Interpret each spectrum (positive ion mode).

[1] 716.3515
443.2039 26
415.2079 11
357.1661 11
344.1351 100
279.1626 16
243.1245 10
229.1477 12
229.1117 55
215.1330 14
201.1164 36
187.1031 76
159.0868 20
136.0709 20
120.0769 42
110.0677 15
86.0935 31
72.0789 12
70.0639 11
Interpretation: By mass alone: 72.0789 C4H10N+, 70.0639 C4H8N+. tR 4.4 min.

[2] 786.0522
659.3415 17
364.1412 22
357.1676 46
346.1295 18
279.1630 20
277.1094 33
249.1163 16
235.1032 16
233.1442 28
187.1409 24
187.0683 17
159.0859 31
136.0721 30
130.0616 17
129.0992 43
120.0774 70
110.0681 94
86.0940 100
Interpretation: No confident match or formula. tR 4.6 min.

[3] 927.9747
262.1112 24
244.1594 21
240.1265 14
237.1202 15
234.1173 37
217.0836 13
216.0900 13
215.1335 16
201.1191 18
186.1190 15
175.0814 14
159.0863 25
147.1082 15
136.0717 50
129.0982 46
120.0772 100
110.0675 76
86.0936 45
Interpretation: Unknown. tR 4.6 min.

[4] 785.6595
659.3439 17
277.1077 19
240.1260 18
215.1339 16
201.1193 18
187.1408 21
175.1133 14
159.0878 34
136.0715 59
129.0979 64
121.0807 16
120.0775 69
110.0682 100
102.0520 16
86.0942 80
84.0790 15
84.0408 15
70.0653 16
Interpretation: By mass alone: 84.0790 C5H10N+, 70.0653 C4H8N+. Possible markers: 84.0790 (lysine or pipecolate immonium), 70.0653 (proline immonium). tR 4.6 min.

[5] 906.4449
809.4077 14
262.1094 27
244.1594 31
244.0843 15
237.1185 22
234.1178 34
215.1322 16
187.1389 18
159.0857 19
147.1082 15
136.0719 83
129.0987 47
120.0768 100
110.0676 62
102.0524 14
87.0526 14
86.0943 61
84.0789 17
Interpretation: By mass alone: 84.0789 C5H10N+. Possible markers: 84.0789 (lysine or pipecolate immonium). tR 4.6 min.

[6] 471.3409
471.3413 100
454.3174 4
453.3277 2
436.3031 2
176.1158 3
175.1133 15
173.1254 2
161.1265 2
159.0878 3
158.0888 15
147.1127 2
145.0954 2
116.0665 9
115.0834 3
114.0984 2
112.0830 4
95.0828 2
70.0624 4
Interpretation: Best ion formula, uncertain: C30H47O4+. The call may need more than this one scan. tR 4.7 min.

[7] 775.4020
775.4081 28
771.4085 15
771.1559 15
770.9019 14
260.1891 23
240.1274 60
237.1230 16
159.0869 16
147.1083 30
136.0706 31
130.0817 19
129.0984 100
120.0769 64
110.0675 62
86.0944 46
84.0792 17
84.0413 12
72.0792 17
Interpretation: By mass alone: 84.0792 C5H10N+, 72.0792 C4H10N+. Possible markers: 84.0792 (lysine or pipecolate immonium). tR 4.7 min.

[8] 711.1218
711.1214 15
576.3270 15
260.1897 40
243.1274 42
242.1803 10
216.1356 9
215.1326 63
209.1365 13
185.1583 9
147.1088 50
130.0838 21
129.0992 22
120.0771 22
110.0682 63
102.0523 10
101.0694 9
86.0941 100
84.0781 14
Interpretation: By mass alone: 101.0694 C4H9N2O+. tR 4.8 min.

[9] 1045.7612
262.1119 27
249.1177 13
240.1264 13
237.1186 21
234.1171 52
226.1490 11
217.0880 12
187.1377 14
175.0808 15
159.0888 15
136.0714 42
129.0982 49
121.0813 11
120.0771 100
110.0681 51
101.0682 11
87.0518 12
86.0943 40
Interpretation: No annotation. tR 4.8 min.

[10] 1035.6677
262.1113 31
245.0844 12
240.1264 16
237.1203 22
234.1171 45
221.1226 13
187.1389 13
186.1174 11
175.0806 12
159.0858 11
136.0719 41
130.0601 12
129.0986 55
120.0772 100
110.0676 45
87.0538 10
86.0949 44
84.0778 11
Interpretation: By mass alone: 87.0538 C3H7N2O+, 86.0949 C5H12N+. Possible markers: 86.0949 (leucine or isoleucine immonium). tR 4.9 min.

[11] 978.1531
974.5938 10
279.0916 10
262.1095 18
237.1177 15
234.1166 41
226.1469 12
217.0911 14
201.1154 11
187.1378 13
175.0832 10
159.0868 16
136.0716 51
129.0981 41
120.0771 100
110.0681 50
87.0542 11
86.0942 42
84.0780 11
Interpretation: By mass alone: 87.0542 C3H7N2O+. tR 4.9 min.

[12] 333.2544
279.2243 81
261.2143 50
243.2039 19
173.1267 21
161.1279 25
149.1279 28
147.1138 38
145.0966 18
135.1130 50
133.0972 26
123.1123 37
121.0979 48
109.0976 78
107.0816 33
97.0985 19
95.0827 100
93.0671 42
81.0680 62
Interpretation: Mass differences fit 3 H2O to 279.2243. tR 4.9 min.

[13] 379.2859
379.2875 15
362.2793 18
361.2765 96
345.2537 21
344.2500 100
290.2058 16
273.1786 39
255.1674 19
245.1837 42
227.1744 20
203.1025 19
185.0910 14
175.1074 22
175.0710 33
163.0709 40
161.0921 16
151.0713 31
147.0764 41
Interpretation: Mass differences fit H2O to 361.2765, H2O + NH3 to 344.2500. tR 5.1 min.

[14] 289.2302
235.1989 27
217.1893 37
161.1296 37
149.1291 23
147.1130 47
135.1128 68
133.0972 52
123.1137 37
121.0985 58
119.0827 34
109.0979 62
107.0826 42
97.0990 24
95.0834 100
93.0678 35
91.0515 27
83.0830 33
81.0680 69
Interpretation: Mass differences fit 3 H2O to 235.1989. tR 5.1 min.

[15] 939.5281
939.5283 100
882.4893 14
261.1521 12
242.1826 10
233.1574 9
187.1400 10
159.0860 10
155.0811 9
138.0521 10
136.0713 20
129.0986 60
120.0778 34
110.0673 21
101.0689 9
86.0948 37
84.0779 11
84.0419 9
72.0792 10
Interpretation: By mass alone: 86.0948 C5H12N+, 72.0792 C4H10N+. Possible markers: 86.0948 (leucine or isoleucine immonium). tR 5.2 min.

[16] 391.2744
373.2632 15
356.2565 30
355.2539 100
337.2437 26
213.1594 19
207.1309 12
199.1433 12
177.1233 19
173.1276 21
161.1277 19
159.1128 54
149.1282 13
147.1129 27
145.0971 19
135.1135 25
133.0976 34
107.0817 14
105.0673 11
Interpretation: Mass differences fit H2O to 373.2632, 2 H2O to 355.2539, 3 H2O to 337.2437. tR 5.2 min.

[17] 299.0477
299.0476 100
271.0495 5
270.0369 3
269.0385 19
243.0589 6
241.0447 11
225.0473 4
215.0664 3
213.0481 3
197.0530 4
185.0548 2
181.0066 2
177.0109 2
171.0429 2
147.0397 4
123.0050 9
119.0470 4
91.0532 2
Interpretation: Mass differences fit CH2O to 269.0385, C2H2O3 to 225.0473, C3H2O3 to 213.0481. tR 5.3 min.

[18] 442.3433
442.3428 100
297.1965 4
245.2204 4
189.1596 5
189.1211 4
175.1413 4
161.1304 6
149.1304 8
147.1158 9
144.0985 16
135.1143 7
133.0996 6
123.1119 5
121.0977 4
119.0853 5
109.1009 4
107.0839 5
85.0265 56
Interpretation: Unknown. tR 5.8 min.

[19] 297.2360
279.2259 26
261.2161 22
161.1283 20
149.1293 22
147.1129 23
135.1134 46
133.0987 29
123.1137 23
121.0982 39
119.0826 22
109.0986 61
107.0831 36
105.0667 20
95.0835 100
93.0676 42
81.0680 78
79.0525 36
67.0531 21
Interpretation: Mass differences fit H2O to 279.2259, 2 H2O to 261.2161. tR 5.8 min.

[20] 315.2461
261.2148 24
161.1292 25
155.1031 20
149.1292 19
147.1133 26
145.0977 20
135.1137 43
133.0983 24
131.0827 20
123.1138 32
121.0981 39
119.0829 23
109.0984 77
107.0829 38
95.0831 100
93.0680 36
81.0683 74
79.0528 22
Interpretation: Mass differences fit 3 H2O to 261.2148. tR 5.8 min.

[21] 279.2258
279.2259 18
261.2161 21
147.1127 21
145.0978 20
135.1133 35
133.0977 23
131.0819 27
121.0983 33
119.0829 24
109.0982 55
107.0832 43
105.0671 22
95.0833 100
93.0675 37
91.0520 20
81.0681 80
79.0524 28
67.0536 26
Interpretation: Mass differences fit H2O to 261.2161. tR 5.8 min.

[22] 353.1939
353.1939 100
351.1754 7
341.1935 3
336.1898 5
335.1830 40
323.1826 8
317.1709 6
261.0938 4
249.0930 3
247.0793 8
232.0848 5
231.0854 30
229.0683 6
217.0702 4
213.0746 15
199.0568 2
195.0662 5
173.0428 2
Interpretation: Mass differences fit H2O to 335.1830, CH2O to 323.1826, 2 H2O to 317.1709. tR 5.9 min.

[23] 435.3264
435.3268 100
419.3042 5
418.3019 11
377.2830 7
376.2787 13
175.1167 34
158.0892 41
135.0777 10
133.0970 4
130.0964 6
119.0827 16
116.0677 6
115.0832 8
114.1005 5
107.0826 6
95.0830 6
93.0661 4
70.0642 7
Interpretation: Mass differences fit NH3 to 418.3019. By mass alone: 70.0642 C4H8N+. Possible markers: 70.0642 (proline immonium). tR 6.0 min.

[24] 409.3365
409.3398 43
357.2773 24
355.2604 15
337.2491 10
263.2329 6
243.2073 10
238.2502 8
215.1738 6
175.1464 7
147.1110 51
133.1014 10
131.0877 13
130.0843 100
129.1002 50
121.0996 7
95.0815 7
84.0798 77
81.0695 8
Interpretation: By mass alone: 147.1110 C6H15N2O2+, 133.1014 C10H13+, 84.0798 C5H10N+. Possible markers: 84.0798 (lysine or pipecolate immonium). tR 6.2 min.

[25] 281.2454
161.1308 24
149.1314 25 C11H17+ (loss of C7H16O2)
147.1153 37 C11H15+ (loss of C7H18O2)
135.1153 36 C10H15+ (loss of C8H18O2)
133.1000 53 C10H13+ (loss of C8H20O2)
121.1001 39 C9H13+ (loss of C9H20O2)
119.0842 37 C9H11+ (loss of C9H22O2)
109.0996 49 C8H13+ (loss of C10H20O2)
107.0847 44 C8H11+ (loss of C10H22O2)
105.0688 25 C8H9+ (loss of C10H24O2)
97.1000 34 C7H13+ (loss of C11H20O2)
95.0847 100 C7H11+ (loss of C11H22O2)
93.0693 34 C7H9+ (loss of C11H24O2)
91.0535 31 C7H7+ (loss of C11H26O2)
83.0852 39 C6H11+ (loss of C12H22O2)
81.0690 53 C6H9+
79.0540 19 C6H7+
69.0696 20 C5H9+
Interpretation: Best ion formula, uncertain: C18H33O2+. This scan alone may not settle the call. tR 6.9 min.

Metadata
Organism or sample type: Mus musculus
Mass spectrometer: maXis
Preparation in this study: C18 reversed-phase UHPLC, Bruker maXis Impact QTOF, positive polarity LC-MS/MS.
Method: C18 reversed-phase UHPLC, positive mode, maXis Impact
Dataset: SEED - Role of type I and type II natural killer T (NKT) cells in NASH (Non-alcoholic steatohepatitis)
